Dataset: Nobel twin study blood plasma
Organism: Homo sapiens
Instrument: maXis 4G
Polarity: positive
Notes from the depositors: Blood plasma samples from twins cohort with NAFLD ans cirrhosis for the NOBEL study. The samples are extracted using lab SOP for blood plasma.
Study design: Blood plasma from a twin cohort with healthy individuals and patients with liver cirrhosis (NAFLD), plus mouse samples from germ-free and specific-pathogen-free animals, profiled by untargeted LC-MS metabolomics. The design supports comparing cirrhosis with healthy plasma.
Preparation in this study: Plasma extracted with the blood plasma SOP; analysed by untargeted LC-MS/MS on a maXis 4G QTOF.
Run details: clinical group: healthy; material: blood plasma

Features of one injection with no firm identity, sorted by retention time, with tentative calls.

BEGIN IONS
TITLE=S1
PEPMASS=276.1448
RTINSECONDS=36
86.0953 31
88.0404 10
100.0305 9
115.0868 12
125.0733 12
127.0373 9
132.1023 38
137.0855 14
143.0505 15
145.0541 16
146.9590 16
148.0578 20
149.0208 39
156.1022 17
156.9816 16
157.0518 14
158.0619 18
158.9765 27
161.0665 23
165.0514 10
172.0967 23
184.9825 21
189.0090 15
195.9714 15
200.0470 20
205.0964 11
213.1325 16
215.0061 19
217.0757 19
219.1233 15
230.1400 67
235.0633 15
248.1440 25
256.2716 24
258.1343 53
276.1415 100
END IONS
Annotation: Losses from the precursor: H2O to 258.1343, CH2O2 to 230.1400. By mass alone: 115.0868 C5H11N2O+, 88.0404 C3H6NO2+. No formula scored well. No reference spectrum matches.

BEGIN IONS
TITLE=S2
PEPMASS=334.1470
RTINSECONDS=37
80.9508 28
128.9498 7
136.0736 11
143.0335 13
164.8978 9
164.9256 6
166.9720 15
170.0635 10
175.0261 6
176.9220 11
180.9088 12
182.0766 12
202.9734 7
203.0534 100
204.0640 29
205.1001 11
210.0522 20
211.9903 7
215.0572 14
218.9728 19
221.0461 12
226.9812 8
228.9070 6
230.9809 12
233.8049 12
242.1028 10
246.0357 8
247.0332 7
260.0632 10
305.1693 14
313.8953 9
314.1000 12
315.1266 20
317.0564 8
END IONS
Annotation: Best ion formula, uncertain: C18H24NO3S+. This scan alone may not settle the call. Some main peaks are unassigned, so the spectrum may be mixed.

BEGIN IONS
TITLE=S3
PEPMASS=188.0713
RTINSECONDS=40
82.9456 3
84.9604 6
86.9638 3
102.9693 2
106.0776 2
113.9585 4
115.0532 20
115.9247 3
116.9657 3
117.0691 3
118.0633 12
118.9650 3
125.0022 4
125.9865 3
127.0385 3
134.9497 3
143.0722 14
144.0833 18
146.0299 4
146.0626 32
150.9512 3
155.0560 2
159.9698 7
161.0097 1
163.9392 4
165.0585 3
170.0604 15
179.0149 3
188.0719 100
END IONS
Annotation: Ion formula C11H10NO2+; adduct and structure open.

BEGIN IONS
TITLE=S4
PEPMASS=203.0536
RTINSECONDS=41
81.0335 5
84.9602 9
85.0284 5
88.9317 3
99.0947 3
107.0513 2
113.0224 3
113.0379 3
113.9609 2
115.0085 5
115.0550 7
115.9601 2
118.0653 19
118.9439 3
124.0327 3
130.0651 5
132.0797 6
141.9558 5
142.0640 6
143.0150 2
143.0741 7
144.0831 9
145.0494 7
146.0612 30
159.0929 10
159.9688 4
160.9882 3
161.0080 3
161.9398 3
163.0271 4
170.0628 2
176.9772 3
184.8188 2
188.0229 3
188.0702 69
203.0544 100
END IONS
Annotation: Likely calcium adduct ion: CaC6H15N2OS+.

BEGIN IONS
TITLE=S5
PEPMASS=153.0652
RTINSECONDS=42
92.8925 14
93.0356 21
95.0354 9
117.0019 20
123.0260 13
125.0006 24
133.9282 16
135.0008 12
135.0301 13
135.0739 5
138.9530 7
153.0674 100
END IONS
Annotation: Best ion formula, uncertain: C7H9N2O2+. This scan alone may not settle the call. Some main peaks are unassigned, so the spectrum may be mixed.

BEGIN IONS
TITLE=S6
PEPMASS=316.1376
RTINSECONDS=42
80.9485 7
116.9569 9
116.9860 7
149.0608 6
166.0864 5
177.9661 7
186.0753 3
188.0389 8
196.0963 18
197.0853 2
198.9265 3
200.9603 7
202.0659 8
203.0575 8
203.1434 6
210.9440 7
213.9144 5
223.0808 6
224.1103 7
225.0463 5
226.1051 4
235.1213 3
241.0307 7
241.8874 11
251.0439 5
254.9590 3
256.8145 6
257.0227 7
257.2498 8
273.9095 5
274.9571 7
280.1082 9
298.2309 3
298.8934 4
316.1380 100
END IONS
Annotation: Best ion formula, uncertain: C12H23NNaO7+. This scan alone may not settle the call.

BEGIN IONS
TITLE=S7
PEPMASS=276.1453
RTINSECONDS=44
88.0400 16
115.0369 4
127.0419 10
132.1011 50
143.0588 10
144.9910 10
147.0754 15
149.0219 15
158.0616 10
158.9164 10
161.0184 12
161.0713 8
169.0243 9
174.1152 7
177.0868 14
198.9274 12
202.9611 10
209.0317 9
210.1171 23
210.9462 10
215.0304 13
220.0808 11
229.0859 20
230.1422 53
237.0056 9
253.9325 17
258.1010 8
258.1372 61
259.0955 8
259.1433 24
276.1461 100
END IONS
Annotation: Ion formula C12H22NO6+; adduct and structure open. This scan alone may not settle the call.

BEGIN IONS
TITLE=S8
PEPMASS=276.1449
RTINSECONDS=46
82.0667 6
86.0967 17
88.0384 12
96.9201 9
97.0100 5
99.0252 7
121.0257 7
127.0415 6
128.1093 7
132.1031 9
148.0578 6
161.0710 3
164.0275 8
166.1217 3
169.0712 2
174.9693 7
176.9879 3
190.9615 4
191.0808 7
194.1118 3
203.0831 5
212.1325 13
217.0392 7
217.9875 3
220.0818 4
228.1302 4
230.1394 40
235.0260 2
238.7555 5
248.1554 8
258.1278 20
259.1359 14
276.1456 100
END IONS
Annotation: Best ion formula, uncertain: C12H22NO6+.

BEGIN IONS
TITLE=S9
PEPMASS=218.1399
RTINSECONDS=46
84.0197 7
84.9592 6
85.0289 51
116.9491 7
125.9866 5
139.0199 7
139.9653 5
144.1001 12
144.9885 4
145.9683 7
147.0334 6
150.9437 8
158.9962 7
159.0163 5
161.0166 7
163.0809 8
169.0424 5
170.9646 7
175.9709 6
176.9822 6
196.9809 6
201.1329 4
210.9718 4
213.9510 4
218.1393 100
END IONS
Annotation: Ion formula C10H20NO4+; adduct and structure open. This scan alone may not settle the call.

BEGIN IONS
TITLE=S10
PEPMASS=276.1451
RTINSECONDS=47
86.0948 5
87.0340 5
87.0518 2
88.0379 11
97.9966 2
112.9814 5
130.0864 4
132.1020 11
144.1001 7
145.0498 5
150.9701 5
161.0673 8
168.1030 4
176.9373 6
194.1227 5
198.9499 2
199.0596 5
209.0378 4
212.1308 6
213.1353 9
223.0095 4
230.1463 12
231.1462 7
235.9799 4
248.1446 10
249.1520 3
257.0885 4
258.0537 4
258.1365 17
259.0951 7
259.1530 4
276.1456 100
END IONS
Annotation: Ion formula C12H22NO6+; adduct and structure open. This scan alone may not settle the call.

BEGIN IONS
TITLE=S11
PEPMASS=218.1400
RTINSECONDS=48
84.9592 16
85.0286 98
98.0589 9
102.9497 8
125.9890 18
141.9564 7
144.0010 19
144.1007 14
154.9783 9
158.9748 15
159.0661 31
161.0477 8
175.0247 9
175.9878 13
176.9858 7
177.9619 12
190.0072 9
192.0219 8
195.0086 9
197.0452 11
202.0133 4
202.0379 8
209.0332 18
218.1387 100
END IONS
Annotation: Ion formula C10H20NO4+; adduct and structure open.

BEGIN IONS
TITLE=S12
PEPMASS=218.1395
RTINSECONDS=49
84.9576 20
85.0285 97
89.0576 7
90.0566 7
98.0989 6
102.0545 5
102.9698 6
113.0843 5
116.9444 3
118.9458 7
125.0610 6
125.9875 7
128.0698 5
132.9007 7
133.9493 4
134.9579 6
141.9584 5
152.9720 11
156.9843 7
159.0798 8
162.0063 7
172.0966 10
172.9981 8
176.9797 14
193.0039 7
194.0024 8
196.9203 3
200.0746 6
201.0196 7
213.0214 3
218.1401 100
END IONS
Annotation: Best ion formula, uncertain: C10H20NO4+.
Assigned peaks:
85.0285 = C4H5O2+ (C6H15NO2 lost)
102.0545 = C4H8NO2+ (C6H12O2 lost)
125.0610 = C7H9O2+ (C3H11NO2 lost)
218.1401 = C10H20NO4+ precursor

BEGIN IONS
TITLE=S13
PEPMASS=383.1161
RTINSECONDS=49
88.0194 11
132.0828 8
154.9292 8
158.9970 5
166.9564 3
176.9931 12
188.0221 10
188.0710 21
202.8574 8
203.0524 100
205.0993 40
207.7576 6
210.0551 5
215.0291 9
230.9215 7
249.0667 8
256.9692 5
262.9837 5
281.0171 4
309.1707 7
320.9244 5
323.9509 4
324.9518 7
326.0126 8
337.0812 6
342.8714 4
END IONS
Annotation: Best ion formula, uncertain: C12H24NaO12+. This scan alone may not settle the call.
Assigned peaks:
203.0524 = C6H12NaO6+ (C6H12O6 lost)

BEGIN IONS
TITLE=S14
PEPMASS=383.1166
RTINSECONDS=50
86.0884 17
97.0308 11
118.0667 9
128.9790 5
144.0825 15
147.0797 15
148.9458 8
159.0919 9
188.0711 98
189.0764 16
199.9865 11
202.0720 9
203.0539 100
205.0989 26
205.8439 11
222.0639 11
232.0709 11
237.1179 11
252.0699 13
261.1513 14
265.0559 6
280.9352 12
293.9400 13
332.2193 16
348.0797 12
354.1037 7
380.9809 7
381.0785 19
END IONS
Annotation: Best ion formula, uncertain: C12H24NaO12+. This scan alone may not settle the call. Some main peaks are unassigned, so the spectrum may be mixed.

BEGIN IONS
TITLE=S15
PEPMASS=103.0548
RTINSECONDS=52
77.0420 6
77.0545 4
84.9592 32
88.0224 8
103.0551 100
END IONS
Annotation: Best ion formula, uncertain: C8H7+. May be an in-source fragment.

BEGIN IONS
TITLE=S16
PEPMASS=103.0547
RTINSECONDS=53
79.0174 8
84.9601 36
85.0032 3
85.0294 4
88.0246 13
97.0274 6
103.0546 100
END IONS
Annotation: Best ion formula, uncertain: C8H7+. May be an in-source fragment.
